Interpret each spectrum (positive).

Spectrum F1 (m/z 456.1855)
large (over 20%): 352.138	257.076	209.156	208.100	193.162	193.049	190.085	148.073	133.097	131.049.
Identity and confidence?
Formula: undetermined. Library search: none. RT = 2.6 min

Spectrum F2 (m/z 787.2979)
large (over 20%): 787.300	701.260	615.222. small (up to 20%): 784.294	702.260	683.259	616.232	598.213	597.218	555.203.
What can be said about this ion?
Ion formula probably C34H52NaO19+. Another ion of the same compound would help confirm this. RT = 3.6 min

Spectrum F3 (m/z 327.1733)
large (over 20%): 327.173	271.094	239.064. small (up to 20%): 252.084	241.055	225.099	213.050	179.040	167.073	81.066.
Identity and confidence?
Formula: undetermined. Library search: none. RT = 3.3 min

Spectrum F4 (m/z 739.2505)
large (over 20%): 323.091	285.115 [C10H21O9+]	153.074 [C5H13O5+]	135.063 [C5H11O4+]. small (up to 20%): 417.156 [C15H29O13+]	265.091 [C10H17O8+]	255.050 [C11H11O7+]	173.044 [C7H9O5+]	154.077	149.041.
What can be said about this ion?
Ion C27H47O23+, likely [M+H]+ of C27H46O23; structure open. Class: Organooxygen compounds. RT = 0.5 min.
Ranked candidates for C27H46O23 [M+H]+: COC1C(C(=O)O)OC(OC2C(OC3COC(OC(CO)C(O)C(O)CO)C(O)C3O)OCC(OC3OCC(O)C(O)C3O)C2O)C(O)C1O: 9%; COC1C(C(=O)O)OC(OC2C(OC3COC(OC4COC(OC(CO)C(O)C(O)CO)C(O)C4O)C(O)C3O)OCC(O)C2O)C(O)C1O (in silico): 5%; not listed: 86%

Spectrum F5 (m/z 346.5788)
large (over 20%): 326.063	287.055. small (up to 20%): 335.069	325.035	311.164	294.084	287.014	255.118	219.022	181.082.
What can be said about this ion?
Formula: undetermined. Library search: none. RT = 2.5 min

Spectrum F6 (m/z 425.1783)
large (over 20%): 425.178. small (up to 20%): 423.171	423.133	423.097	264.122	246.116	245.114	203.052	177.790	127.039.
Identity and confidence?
Mass differences fit C6H12O6 to 245.114. Formula: undetermined. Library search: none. RT = 2.0 min

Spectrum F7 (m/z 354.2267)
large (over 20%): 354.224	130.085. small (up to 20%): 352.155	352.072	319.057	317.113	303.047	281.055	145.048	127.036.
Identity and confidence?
Tentative formulas, best first: C19H32NO5+ 0.26. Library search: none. RT = 2.2 min

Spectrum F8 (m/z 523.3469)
large (over 20%): 507.498	343.283 [C20H39O4+]	325.270 [C20H37O3+]	308.264	307.262	289.251	181.122 [C11H17O2+]	169.121 [C10H17O2+]	147.115 [C11H15+]	123.115 [C9H15+].
What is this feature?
Ion formula probably C26H51O10+. RT = 3.4 min

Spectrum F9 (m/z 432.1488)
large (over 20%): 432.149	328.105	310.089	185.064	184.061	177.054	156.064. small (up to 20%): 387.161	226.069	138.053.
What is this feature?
Formula: undetermined. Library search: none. RT = 1.7 min

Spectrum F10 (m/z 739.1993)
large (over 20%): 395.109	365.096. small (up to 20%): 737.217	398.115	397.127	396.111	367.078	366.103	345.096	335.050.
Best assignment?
Tentative formulas, best first: C33H39O19+ 0.20; C40H35O14+ 0.18. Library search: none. RT = 4.9 min

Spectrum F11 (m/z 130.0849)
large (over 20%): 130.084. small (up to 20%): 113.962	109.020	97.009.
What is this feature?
Ion formula probably C6H12NO2+. RT = 9.2 min

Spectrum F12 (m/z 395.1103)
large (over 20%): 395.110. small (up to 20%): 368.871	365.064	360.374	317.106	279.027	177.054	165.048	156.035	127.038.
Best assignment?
Ion formula probably C20H20NaO7+. A better scan would help confirm this. RT = 4.5 min

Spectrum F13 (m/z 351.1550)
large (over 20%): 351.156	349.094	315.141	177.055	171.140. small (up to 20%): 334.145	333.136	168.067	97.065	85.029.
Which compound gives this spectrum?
Low-mass fragments fit 85.029 C4H5O2+. Formula: undetermined. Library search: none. RT = 1.6 min

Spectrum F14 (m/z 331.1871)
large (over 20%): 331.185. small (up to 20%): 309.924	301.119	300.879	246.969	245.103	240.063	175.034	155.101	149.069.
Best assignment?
Ion formula probably C18H28NaO4+. Another ion of the same compound would help confirm this. RT = 6.6 min

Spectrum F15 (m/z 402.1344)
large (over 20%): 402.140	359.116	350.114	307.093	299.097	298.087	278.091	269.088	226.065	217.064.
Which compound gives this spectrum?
Formula: undetermined. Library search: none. RT = 3.9 min

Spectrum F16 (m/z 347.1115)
large (over 20%): 347.111 [C18H19O7+ precursor]	197.044 [C9H9O5+]. small (up to 20%): 345.095	296.138	271.168	198.043	182.020	177.050	163.101	150.066.
What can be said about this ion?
Ion C18H19O7+, likely [M+H]+ of C18H18O7; structure open. RT = 4.7 min.
Ranked candidates for C18H18O7 [M+H]+: COc1ccc(C2CC(=O)c3c(cc(OC)c(O)c3OC)O2)cc1O: 14%; 5,2'-Dihydroxy-6,7,6'-trimethoxyflavanone, COc1cc2c(c(O)c1OC)C(=O)CC(c1c(O)cccc1OC)O2: 6%; not listed: 80%

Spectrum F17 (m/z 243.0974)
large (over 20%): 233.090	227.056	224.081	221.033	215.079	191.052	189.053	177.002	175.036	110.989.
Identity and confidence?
Ion formula probably C15H15O3+. A better scan would help confirm this. RT = 4.2 min

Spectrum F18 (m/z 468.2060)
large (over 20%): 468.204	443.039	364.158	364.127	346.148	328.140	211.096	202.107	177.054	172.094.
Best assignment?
Formula: undetermined. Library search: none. RT = 1.8 min

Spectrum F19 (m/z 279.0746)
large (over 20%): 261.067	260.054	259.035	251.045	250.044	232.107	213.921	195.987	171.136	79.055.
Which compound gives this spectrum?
Mass differences fit C2H4 to 251.045. Low-mass fragments fit 79.055 C6H7+. Formula: undetermined. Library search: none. RT = 5.6 min

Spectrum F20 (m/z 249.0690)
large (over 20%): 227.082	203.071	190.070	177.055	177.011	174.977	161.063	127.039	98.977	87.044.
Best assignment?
Formula: undetermined. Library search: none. RT = 1.6 min

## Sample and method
Organism: Citrus sinensis
MS platform: maXis 4G
Preparation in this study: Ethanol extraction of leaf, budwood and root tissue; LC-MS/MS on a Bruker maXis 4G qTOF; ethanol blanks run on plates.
Extract: ethanol
Setting: orchard grove
Genotype: rootstock Swingle
Disease rating: 5
Strain: Valencia scion
Material: Roots
Study: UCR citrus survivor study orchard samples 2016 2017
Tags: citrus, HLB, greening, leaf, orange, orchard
